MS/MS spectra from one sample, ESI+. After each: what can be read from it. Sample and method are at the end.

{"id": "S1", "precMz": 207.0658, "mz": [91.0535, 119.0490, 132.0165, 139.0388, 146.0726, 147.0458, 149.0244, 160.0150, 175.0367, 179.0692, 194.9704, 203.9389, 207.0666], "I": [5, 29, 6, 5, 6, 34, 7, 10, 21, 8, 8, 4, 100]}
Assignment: Ion formula C11H11O4+; adduct and structure open. Possibly formed in the source. Observed at 2.8 min.

{"id": "S2", "precMz": 491.1182, "mz": [145.0278, 149.0629, 177.0549, 178.0586, 207.0652, 369.1180], "I": [22, 3, 100, 9, 13, 4], "assignment": ["C9H5O2+", "", "C10H9O3+", "", "C11H11O4+", ""]}
Assignment: C23H23O12+; most likely C23H22O12 as [M+H]+. No structure assigned. Observed at 2.8 min.

{"id": "S3", "precMz": 303.0865, "mz": [109.0645, 137.0610, 145.0274, 153.0189, 153.0538, 162.0360, 171.0290, 177.0544, 179.0318, 226.0473, 231.0361, 248.9780, 259.0935, 303.0862], "I": [11, 17, 17, 78, 13, 8, 9, 44, 20, 7, 7, 7, 8, 100], "assignment": ["C7H9O+ (C9H6O5 lost)", "", "C9H5O2+ (C7H10O4 lost)", "C7H5O4+ (C9H10O2 lost)", "C8H9O3+ (C8H6O3 lost)", "", "C7H7O5+ (C9H8O lost)", "C10H9O3+ (C6H6O3 lost)", "", "", "", "", "", "C16H15O6+ precursor"]}
Assignment: C16H15O6+; most likely C16H14O6 as [M+H]+. No structure assigned. Observed at 2.8 min.
Possible structures for C16H14O6 [M+H]+ (probability): 0.14 homoeriodictyol chalcone, COc1cc(C=CC(=O)c2c(O)cc(O)cc2O)ccc1O | 0.04 COc1ccc(C=CC(=O)c2c(O)cc(O)cc2O)cc1O | 0.82 none of these

{"id": "S4", "precMz": 259.0973, "mz": [177.0559, 189.0552, 199.0814, 201.0538, 203.0294, 205.0502, 213.0561, 217.0498, 217.0937, 218.0557, 227.0724, 229.0498, 244.0736, 259.0958], "I": [3, 5, 3, 6, 3, 7, 7, 6, 5, 3, 14, 17, 6, 100], "assignment": ["C10H9O3+ (C5H6O lost)", "C11H9O3+ (C4H6O lost)", "", "C12H9O3+ (C3H6O lost)", "", "C11H9O4+ (C4H6 lost)", "C13H9O3+ (C2H6O lost)", "C12H9O4+ (C3H6 lost)", "", "", "", "C13H9O4+ (C2H6 lost)", "", "C15H15O4+ precursor"]}
Assignment: C15H15O4+; most likely C15H14O4 as [M+H]+. No structure assigned. Observed at 2.6 min.
Possible structures for C15H14O4 [M+H]+ (probability): 0.24 Xanthoxyletin, COc1c2c(cc3oc(=O)ccc13)OC(C)(C)C=C2 | 0.07 5-Methoxyseselin, COc1cc2c(c3oc(=O)ccc13)C=CC(C)(C)O2 | 0.69 none of these

{"id": "S5", "precMz": 691.2235, "mz": [127.0376, 175.0397, 176.0461, 191.0721, 205.0494, 207.0665, 208.0724, 303.0856, 331.0836, 367.1026, 385.1291, 475.1262, 493.1362, 494.1399], "I": [16, 51, 15, 14, 62, 100, 19, 12, 40, 17, 14, 18, 58, 13], "assignment": ["", "C10H7O3+", "", "", "C11H9O4+", "C11H11O4+", "", "", "C17H15O7+", "", "", "", "C23H25O12+ (C8H15NaO4 lost)", ""]}
Assignment: Best ion formula, uncertain: C31H40NaO16+. A better scan would help confirm this. Observed at 2.9 min.

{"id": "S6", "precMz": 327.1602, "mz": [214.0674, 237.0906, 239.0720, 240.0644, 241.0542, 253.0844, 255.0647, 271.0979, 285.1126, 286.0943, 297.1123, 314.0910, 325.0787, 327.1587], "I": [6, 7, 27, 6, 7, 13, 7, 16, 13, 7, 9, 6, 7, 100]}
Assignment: Best ion formula, uncertain: C20H23O4+. Observed at 2.9 min.

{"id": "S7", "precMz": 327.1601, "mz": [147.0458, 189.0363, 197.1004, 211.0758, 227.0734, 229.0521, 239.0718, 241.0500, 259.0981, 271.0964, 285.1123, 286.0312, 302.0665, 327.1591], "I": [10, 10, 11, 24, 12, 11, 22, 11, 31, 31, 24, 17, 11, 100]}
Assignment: C20H23O4+; most likely C20H22O4 as [M+H]+. No structure assigned. Observed at 2.9 min.

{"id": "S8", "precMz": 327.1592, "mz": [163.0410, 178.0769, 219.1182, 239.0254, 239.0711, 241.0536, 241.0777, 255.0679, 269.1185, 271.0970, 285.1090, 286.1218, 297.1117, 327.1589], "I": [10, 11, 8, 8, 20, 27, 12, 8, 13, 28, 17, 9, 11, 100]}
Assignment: Best ion formula, uncertain: C20H23O4+. Observed at 2.9 min.

{"id": "S9", "precMz": 441.1739, "mz": [91.0140, 117.0587, 117.9980, 135.1181, 232.1116, 245.0663, 266.0110, 289.0534, 290.0531, 298.0270, 369.1276, 397.1792, 418.1022, 441.1728], "I": [3, 2, 3, 3, 2, 4, 3, 58, 3, 3, 3, 4, 2, 100], "assignment": ["C4H4NaO+", "", "", "C10H15+", "", "C10H13O7+ (C9H17NaO3 lost)", "", "", "", "", "", "C18H30NaO8+ (CO2 lost)", "", "C19H30NaO10+ precursor"]}
Assignment: Best ion formula, uncertain: C19H30NaO10+. A better scan would help confirm this. Observed at 2.7 min.

{"id": "S10", "precMz": 259.0976, "mz": [155.0661, 177.0527, 189.0538, 201.0543, 205.0515, 213.0551, 217.0490, 227.0730, 228.0744, 229.0501, 230.0529, 243.0614, 244.0748, 259.0974], "I": [2, 3, 4, 5, 15, 3, 5, 8, 3, 24, 4, 3, 4, 100], "assignment": ["", "", "C11H9O3+ (C4H6O lost)", "C12H9O3+ (C3H6O lost)", "", "C13H9O3+ (C2H6O lost)", "C12H9O4+ (C3H6 lost)", "", "", "C13H9O4+ (C2H6 lost)", "", "", "", "C15H15O4+ precursor"]}
Assignment: Ion formula C15H15O4+; adduct and structure open. A better scan would help confirm this. Observed at 2.6 min.
Possible structures for C15H14O4 [M+H]+ (probability): 0.17 5-Methoxyseselin, COc1cc2c(c3oc(=O)ccc13)C=CC(C)(C)O2 | 0.10 4-methoxy-8,8-dimethylpyrano[2,3-f]chromen-2-one, COc1cc(=O)oc2c3c(ccc12)OC(C)(C)C=C3 | 0.05 Alloxanthoxyletin, COc1cc2oc(=O)ccc2c2c1C=CC(C)(C)O2 | 0.04 Xanthoxyletin, COc1c2c(cc3oc(=O)ccc13)OC(C)(C)C=C2 | 0.64 none of these

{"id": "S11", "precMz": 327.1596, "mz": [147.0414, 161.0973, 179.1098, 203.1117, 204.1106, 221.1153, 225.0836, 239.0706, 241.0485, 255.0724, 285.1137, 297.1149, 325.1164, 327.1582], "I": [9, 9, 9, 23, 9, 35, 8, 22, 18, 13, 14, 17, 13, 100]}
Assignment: Best ion formula, uncertain: C20H23O4+. Observed at 2.8 min.

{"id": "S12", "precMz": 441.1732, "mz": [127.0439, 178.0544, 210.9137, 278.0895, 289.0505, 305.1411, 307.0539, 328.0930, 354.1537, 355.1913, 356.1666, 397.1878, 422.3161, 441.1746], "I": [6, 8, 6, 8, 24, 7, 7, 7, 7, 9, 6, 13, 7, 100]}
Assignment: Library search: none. No formula scored well. Observed at 2.7 min.

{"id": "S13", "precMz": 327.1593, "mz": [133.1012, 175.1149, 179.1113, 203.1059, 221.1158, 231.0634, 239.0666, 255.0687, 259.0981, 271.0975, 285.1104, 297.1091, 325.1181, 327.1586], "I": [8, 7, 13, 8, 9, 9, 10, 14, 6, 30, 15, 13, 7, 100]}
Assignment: Ion formula C20H23O4+; adduct and structure open. Observed at 2.9 min.

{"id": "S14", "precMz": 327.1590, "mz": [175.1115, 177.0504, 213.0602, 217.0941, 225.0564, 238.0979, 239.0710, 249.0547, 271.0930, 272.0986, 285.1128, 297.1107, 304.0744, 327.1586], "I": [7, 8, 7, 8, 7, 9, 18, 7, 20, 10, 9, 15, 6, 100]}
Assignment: Best ion formula, uncertain: C20H23O4+. Observed at 2.7 min.

{"id": "S15", "precMz": 563.1406, "mz": [145.0278, 149.0595, 177.0547, 178.0600, 207.0634, 337.1105, 369.0803], "I": [21, 3, 100, 9, 12, 7, 4], "assignment": ["C9H5O2+", "", "C10H9O3+", "", "C11H11O4+", "", ""]}
Assignment: Best ion formula, uncertain: C26H27O14+. Observed at 2.7 min.
Possible structures for C26H26O14 [M+H]+ (probability): 0.26 COc1cc(C=CC(=O)OC(C(=O)O)C(O)C(OC(=O)C=Cc2ccc(O)c(OC)c2)C(O)C(=O)O)ccc1O | 0.09 COc1cc(C=CC(=O)OC(C(=O)O)C(O)C(O)C(OC(=O)C=Cc2ccc(O)c(OC)c2)C(=O)O)ccc1O (in silico) | 0.65 none of these

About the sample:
Source: Citrus sinensis
MS platform: maXis 4G
Study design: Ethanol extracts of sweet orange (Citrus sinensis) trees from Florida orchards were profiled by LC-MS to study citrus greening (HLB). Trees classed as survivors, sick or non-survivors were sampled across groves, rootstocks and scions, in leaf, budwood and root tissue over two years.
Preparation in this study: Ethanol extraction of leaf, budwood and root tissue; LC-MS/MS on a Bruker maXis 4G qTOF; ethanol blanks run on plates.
Disease rating: 4.5
Strain: Valencia scion
Health: Sick
Material: Budwood
Setting: orchard grove
Genotype: rootstock Swingle
Extract: ethanol
Title: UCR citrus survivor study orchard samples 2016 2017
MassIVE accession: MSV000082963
